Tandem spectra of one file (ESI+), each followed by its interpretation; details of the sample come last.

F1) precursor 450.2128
strong (>30%): 274.181 [C17H24NO2+ loss of C6H8O6] 450.213 [C23H32NO8+ (precursor)]
medium (5-30%): 199.112 [C14H15O+] 201.128 [C14H17O+] 217.124 [C14H17O2+] 257.179 275.185
weak (<5%): 198.092 200.119 215.109
C23H32NO8+; most likely C23H31NO8 as [M+H]+. No structure assigned. It comes off at 130 s.
Candidates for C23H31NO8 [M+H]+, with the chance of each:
  0.11 C[N+]1([O-])CCC23CCCCC2C1Cc1ccc(OC2OC(C(=O)O)C(O)C(O)C2O)cc13 (in silico)
  0.11 CN1CCC23CCCCC2C1C(O)c1ccc(OC2OC(C(=O)O)C(O)C(O)C2O)cc13
  0.78 none of these

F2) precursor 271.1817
strong (>30%): 167.074 [C12H9N+•] 182.097 [C13H12N+ loss of C4H11NO]
medium (5-30%): 168.077 183.101
weak (<5%): 181.090
Likely Doxylamine, CN(C)CCOC(C)(c1ccccc1)c1ccccn1 or a close isomer (C17H22N2O, [M+H]+). Likely class: Benzene and substituted derivatives. It comes off at 141 s.
Candidates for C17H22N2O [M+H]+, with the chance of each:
  0.45 Doxylamine, CN(C)CCOC(C)(c1ccccc1)c1ccccn1
  0.55 none of these

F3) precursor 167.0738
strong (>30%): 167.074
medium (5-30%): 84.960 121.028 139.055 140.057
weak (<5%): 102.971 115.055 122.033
Probably not a sample metabolite as such: calcium adduct ion, CaC6H13N3+. It comes off at 147 s.

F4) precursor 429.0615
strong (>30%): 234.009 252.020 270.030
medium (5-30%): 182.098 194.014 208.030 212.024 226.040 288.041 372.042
Losses from the precursor: C2H8NO4P to 288.041. Formula candidates: C16H17N2O10S+, score 0.14. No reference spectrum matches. It comes off at 148 s.

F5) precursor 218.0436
strong (>30%): 118.066 121.029 [C7H5O2+ loss of C2H4NNaO2] 146.061 174.057 192.067
medium (5-30%): 91.055 [C7H7+ loss of C2H2NNaO4] 116.048 [C6H7NNa+ loss of C3H2O4] 145.053 194.013 212.025
Ion formula probably C9H9NNaO4+. It comes off at 151 s.

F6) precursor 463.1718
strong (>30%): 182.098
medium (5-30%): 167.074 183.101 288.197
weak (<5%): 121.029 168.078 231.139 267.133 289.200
No confident formula. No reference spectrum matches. It comes off at 153 s.

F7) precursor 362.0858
strong (>30%): 186.054 [C9H9NNaO2+ loss of C6H8O6]
medium (5-30%): 95.049 [C6H7O+] 97.062 100.076 [C5H10NO+] 121.030 [C7H5O2+] 139.077 [C8H11O2+] 199.020 239.093 [C12H15O5+ loss of C3H2NNaO3] 305.158 360.203
C15H17NNaO8+; most likely C15H17NO8 as [M+Na]+. No structure assigned. This ion alone may not settle the call. It comes off at 158 s.

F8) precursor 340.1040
strong (>30%): 136.076 [C8H10NO+] 164.072 [C9H10NO2+ loss of C6H8O6]
medium (5-30%): 85.028 [C4H5O2+] 113.024 [C5H5O3+] 121.029 [C7H5O2+] 162.056 [C9H8NO2+ loss of C6H10O6] 165.075 180.067 [C9H10NO3+ loss of C6H8O5] 264.088 [C13H14NO5+ loss of C2H4O3] 282.100
C15H18NO8+; most likely C15H17NO8 as [M+H]+. No structure assigned. Likely class: Organooxygen compounds. It comes off at 160 s.
Candidates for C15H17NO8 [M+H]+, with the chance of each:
  0.05 C=CC(=O)Nc1ccc(OC2OC(C(=O)O)C(O)C(O)C2O)cc1
  0.05 6-Hydroxy-5-methoxyindole glucuronide, COc1cc2cc[nH]c2cc1OC1OC(C(=O)O)C(O)C(O)C1O
  0.04 5-Hydroxy-6-methoxyindole glucuronide, COc1cc2[nH]ccc2cc1OC1OC(C(=O)O)C(O)C(O)C1O
  0.86 none of these

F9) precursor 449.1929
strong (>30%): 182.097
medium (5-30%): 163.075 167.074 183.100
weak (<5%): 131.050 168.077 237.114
No confident formula. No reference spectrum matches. It comes off at 174 s.

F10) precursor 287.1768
strong (>30%): 106.087 [C4H12NO2+ from *OCC[N+](C)(C)[O-]] 167.074 [C12H9N+•] 182.098 [C13H12N+ from *C(C)(c1ccccc1)c1ccccn1]
medium (5-30%): 168.077 183.101 211.101 226.124 [C15H16NO+ from *CCOC(C)(c1ccccc1)c1ccccn1]
weak (<5%): 89.083 134.061 227.127
Likely CC(OCC[N+](C)(C)[O-])(c1ccccc1)c1ccccn1 (C17H22N2O2, [M+H]+). Likely class: Benzene and substituted derivatives. It comes off at 175 s.
Candidates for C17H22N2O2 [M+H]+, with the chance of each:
  0.72 CC(OCC[N+](C)(C)[O-])(c1ccccc1)c1ccccn1
  0.28 none of these

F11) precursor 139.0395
strong (>30%): 121.030 [C7H5O2+ loss of H2O]
medium (5-30%): 93.034 [C6H5O+ loss of CH2O2] 111.044 [C6H7O2+ loss of CO] 122.035
weak (<5%): 65.035
[M+H]+ of C7H6O3; best candidate, uncertain: Salicylic acid, O=C(O)c1ccccc1O. It comes off at 186 s.
Candidates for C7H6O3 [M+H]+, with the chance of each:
  0.56 Salicylic acid, O=C(O)c1ccccc1O
  0.04 4-oxocyclohexa-1,5-diene-1-carboxylic acid, O=C1C=CC(C(=O)O)=CC1
  0.40 none of these

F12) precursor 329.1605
strong (>30%): 85.029 [C4H5O2+] 107.086 [C8H11+] 123.117 [C9H15+] 133.102 [C10H13+ loss of C6H12O7] 139.112 [C9H15O+ loss of C7H10O6] 167.108 [C10H15O2+ loss of C6H10O5]
medium (5-30%): 105.070 [C8H9+] 109.102 [C8H13+] 144.102 149.061 [C9H9O2+ loss of C7H16O5]
Ion formula probably C16H25O7+. It comes off at 198 s.

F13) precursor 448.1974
strong (>30%): 201.129 [C14H17O+] 272.166 [C17H22NO2+ loss of C6H8O6] 448.198 [C23H30NO8+ (precursor)]
medium (5-30%): 133.065 [C9H9O+] 141.018 [C6H5O4+] 199.112 [C14H15O+] 202.133 227.144 [C16H19O+] 273.111 273.168
C23H30NO8+; most likely C23H29NO8 as [M+H]+. No structure assigned. It comes off at 208 s.

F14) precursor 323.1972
strong (>30%): 108.081 [C7H10N+] 168.103 [C9H14NO2+ loss of C8H13NO2] 180.103 [C10H14NO2+ loss of C7H13NO2]
medium (5-30%): 95.086 [C7H11+] 124.076 [C7H10NO+ loss of C10H17NO3] 138.092 [C8H12NO+ loss of C9H15NO3] 156.103 [C8H14NO2+ loss of C9H13NO2] 166.087 [C9H12NO2+ loss of C8H15NO2] 181.107 245.166 [C15H21N2O+ loss of C2H6O3]
Ion formula probably C17H27N2O4+. It comes off at 222 s.

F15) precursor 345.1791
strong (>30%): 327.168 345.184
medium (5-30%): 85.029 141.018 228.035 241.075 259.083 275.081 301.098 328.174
Losses from the precursor: H2O to 327.168. Fragments with one fitting formula: 85.029 C4H5O2+. Formula candidates: C14H25N4O6+, score 0.11. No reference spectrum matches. It comes off at 223 s.

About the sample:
Organism: Homo sapiens
MS platform: impact
Study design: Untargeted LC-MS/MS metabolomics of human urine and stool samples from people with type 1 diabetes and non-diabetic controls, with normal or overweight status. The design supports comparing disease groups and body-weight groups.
Sample metadata: clinical group: type 1 diabetes; material: Urine; method: C18 RP-UHPLC, positive mode, Bruker Maxis Impact
Dataset: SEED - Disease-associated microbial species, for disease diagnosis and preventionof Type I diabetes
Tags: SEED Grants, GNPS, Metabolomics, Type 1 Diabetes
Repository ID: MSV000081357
